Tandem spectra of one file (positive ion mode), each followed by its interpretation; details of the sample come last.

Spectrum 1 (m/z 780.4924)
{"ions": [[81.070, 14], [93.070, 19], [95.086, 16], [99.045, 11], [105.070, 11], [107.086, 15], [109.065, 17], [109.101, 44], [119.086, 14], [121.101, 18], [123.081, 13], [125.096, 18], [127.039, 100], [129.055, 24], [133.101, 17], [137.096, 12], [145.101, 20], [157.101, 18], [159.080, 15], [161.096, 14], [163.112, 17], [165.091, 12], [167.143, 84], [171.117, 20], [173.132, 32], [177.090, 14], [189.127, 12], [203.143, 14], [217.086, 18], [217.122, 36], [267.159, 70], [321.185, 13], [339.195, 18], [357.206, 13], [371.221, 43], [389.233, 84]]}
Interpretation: By mass alone: 173.132 C13H17+, 171.117 C13H15+, 157.101 C12H13+, 145.101 C11H13+, 133.101 C10H13+, 129.055 C6H9O3+, 125.096 C8H13O+, 123.081 C8H11O+, 121.101 C9H13+, 119.086 C9H11+, 109.101 C8H13+, 109.065 C7H9O+, 107.086 C8H11+, 105.070 C8H9+, 99.045 C5H7O2+, 95.086 C7H11+, 93.070 C7H9+, 81.070 C6H9+. Formula: undetermined. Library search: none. Retention 7.2 min.

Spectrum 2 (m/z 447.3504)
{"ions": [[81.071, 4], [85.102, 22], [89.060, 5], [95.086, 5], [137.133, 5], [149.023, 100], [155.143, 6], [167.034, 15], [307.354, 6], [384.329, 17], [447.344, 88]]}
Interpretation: By mass alone: 155.143 C10H19O+, 137.133 C10H17+, 95.086 C7H11+, 85.102 C6H13+. Tentative formulas, best first: C25H51O4S+, score 0.35. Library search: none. Retention 7.6 min.

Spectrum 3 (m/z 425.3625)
{"ions": [[81.070, 42, "C6H9+"], [85.102, 96, "C6H13+ (piece *CCCC(C)C)"], [109.065, 24, "C7H9O+"], [127.075, 22, "C7H11O2+"], [127.148, 7, "C9H19+ (piece *CCCCCCC(C)C)"], [155.070, 100, "C8H11O3+"], [173.080, 6, "C8H13O4+"], [222.113, 3]]}
Interpretation: [M+H]+ of C26H48O4, probably DINCH, CC(C)CCCCCCOC(=O)C1CCCCC1C(=O)OCCCCCCC(C)C. Likely class: Fatty Acyls. Retention 7.3 min.
Candidates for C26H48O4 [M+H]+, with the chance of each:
- DINCH, CC(C)CCCCCCOC(=O)C1CCCCC1C(=O)OCCCCCCC(C)C: 0.82
- dinonyl cyclohexane-1,2-dicarboxylate, CCCCCCCCCOC(=O)C1CCCCC1C(=O)OCCCCCCCCC: 0.04
- not listed: 0.14

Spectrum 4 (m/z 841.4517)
{"ions": [[81.070, 4, "C6H9+"], [85.102, 11, "C6H13+"], [93.070, 7, "C7H9+"], [95.086, 6, "C7H11+"], [107.086, 7, "C8H11+"], [109.065, 5, "C7H9O+"], [109.101, 35, "C8H13+"], [111.081, 5, "C7H11O+"], [119.086, 5, "C9H11+"], [121.065, 4, "C8H9O+"], [121.101, 6, "C9H13+"], [125.096, 5, "C8H13O+"], [127.039, 31, "C6H7O3+"], [129.055, 6, "C6H9O3+"], [131.085, 5, "C10H11+"], [133.101, 6, "C10H13+"], [137.096, 7, "C9H13O+"], [149.023, 100, "C8H5O3+"], [150.027, 20], [159.080, 5, "C11H11O+"], [159.117, 5, "C12H15+"], [163.111, 8, "C11H15O+"], [167.034, 22, "C8H7O4+"], [167.143, 64, "C11H19O+"], [173.132, 9, "C13H17+"], [177.091, 5, "C11H13O2+"], [185.134, 5, "C14H17+"], [195.138, 5, "C12H19O2+"], [217.086, 8, "C13H13O3+"], [217.122, 7, "C14H17O2+"], [267.158, 24, "C15H23O4+"], [339.194, 5, "C14H31N2O5S+"], [357.206, 6], [371.222, 12], [389.233, 33, "C23H33O5+"], [537.359, 10]]}
Interpretation: C42H69N2O13S+; most likely C42H65NO13S as [M+NH4]+. No structure assigned. This ion alone may not settle the call. Retention 7.3 min.

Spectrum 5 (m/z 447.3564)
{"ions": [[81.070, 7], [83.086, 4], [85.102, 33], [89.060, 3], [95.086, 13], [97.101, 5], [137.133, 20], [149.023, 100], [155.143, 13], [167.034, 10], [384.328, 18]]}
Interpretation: By mass alone: 137.133 C10H17+, 95.086 C7H11+, 85.102 C6H13+, 81.070 C6H9+. Formula: undetermined. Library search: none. Retention 7.6 min.

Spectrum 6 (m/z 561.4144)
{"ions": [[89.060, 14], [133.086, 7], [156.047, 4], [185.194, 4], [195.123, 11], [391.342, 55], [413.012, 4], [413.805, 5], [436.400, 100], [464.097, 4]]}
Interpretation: By mass alone: 133.086 C6H13O3+, 89.060 C4H9O2+. Formula: undetermined. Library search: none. Retention 7.2 min.

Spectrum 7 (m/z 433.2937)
{"ions": [[81.070, 9, "C6H9+"], [85.066, 3], [85.102, 15, "C6H13+"], [123.117, 16, "C9H15+"], [141.127, 100, "C9H17O+"], [149.023, 41, "C8H5O3+"]]}
Interpretation: C26H41O5+; most likely C26H40O5 as [M+H]+. No structure assigned. Likely class: Benzene and substituted derivatives. Retention 7.3 min.

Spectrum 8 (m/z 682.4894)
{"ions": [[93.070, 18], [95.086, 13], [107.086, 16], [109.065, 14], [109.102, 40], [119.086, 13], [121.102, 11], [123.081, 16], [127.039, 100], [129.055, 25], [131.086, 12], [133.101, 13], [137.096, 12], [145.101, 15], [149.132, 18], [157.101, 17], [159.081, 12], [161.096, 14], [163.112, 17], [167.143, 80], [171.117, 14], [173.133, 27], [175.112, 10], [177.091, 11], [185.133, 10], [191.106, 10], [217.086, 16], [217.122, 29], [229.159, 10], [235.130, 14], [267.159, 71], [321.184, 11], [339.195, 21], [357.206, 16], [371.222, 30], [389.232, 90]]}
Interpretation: By mass alone: 173.133 C13H17+, 171.117 C13H15+, 157.101 C12H13+, 149.132 C11H17+, 145.101 C11H13+, 133.101 C10H13+, 131.086 C10H11+, 129.055 C6H9O3+, 127.039 C6H7O3+, 123.081 C8H11O+, 121.102 C9H13+, 119.086 C9H11+, 109.102 C8H13+, 109.065 C7H9O+, 107.086 C8H11+, 95.086 C7H11+, 93.070 C7H9+. Formula: undetermined. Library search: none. Retention 7.3 min.

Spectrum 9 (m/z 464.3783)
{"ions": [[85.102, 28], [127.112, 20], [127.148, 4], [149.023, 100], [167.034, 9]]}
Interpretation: By mass alone: 127.112 C8H15O+, 85.102 C6H13+. Formula: undetermined. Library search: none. Retention 7.2 min.

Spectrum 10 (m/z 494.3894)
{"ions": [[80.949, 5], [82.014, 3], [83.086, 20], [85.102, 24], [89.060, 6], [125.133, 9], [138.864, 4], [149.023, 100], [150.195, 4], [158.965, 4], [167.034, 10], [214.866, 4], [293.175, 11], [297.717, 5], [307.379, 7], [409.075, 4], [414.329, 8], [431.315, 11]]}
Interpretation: By mass alone: 125.133 C9H17+, 89.060 C4H9O2+, 85.102 C6H13+, 83.086 C6H11+. Formula: undetermined. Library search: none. Retention 7.6 min.

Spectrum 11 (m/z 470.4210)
{"ions": [[80.948, 4], [81.070, 28, "C6H9+"], [85.102, 39, "C6H13+"], [89.060, 15], [109.065, 11, "C7H9O+"], [127.076, 17, "C7H11O2+"], [127.148, 9, "C9H19+"], [133.086, 8], [149.023, 4], [155.070, 100, "C8H11O3+"], [173.081, 4, "C8H13O4+"], [177.113, 4], [281.210, 14]]}
Interpretation: Tentatively bis(8-methylnonyl) cyclohexane-1,2-dicarboxylate, CC(C)CCCCCCCOC(=O)C1CCCCC1C(=O)OCCCCCCCC(C)C or a related isomer (C28H52O4, [M+NH4]+). Likely class: Fatty Acyls. Retention 7.5 min.
Candidates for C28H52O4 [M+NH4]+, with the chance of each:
- CC(C)CCCCCCCCOC(=O)C1CCCCC1C(=O)OCCCCCCC(C)C: 0.21
- bis(8-methylnonyl) cyclohexane-1,2-dicarboxylate, CC(C)CCCCCCCOC(=O)C1CCCCC1C(=O)OCCCCCCCC(C)C: 0.11
- 1-O-nonyl 2-O-undecyl cyclohexane-1,2-dicarboxylate, CCCCCCCCCCCOC(=O)C1CCCCC1C(=O)OCCCCCCCCC: 0.05
- CCCCCCCCCCCOC(=O)C1CCCCC1C(=O)OCCCCCCC(C)C: 0.04
- not listed: 0.59

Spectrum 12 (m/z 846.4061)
{"ions": [[93.071, 4, "C7H9+"], [242.010, 14, "C7H9NNaO5S+"], [327.194, 4, "C19H28NaO3+"], [333.181, 3], [443.241, 100], [609.375, 10], [846.409, 31, "C42H65NNaO13S+ (precursor)"]]}
Interpretation: C42H65NNaO13S+; most likely C42H65NO13S as [M+Na]+. No structure assigned. Likely class: Macrolides and analogues. Retention 7.2 min.
Candidates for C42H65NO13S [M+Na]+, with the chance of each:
- Bafilomycin F, COC1=CC(C)=CC(C)C(O)C(C)CC(C)=CC=CC(OC)C(C(C)C(O)C(C)C2(O)CC(OC(=O)CC3SCC(C(=O)O)N=C3O)C(C)C(C(C)C)O2)OC1=O: 0.21
- not listed: 0.79

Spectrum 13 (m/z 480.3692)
{"ions": [[83.086, 19, "C6H11+"], [85.102, 36, "C6H13+"], [125.132, 18, "C9H17+"], [127.148, 6, "C9H19+"], [143.143, 11, "C9H19O+"], [149.023, 100, "C8H5O3+"], [167.034, 19, "C8H7O4+"], [293.174, 17, "C17H25O4+ (C11H25NO lost)"], [417.301, 4, "C26H41O4+ (C2H9NO lost)"]]}
Interpretation: C28H50NO5+; most likely C28H46O5 as [M+NH4]+. No structure assigned. Likely class: Benzene and substituted derivatives. Retention 7.2 min.

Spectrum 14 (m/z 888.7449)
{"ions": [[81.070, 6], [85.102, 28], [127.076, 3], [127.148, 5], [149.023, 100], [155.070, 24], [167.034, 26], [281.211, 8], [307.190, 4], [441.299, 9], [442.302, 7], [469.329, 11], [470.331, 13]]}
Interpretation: By mass alone: 85.102 C6H13+, 81.070 C6H9+. Formula: undetermined. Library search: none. Retention 7.3 min.

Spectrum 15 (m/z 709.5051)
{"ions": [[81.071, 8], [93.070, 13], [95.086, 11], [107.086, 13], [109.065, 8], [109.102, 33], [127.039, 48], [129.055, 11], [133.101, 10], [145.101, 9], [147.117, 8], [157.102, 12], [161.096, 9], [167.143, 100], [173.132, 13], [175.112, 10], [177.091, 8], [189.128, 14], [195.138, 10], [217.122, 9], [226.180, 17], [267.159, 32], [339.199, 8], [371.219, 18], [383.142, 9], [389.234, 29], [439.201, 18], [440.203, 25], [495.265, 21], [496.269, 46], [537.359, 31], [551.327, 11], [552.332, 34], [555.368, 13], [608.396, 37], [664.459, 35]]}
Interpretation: By mass alone: 173.132 C13H17+, 157.102 C12H13+, 147.117 C11H15+, 145.101 C11H13+, 133.101 C10H13+, 129.055 C6H9O3+, 127.039 C6H7O3+, 109.102 C8H13+, 109.065 C7H9O+, 107.086 C8H11+, 95.086 C7H11+, 93.070 C7H9+, 81.071 C6H9+. Formula: undetermined. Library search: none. Retention 7.2 min.

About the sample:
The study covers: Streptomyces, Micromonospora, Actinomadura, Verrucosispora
Acquired on: Q Exactive
Medium: medium A1
Strain: PTE-052
Extract: ethyl acetate
Method: Q Exactive, C18, positive mode
Material: bacterial culture crude extract
Time: 7 days
Data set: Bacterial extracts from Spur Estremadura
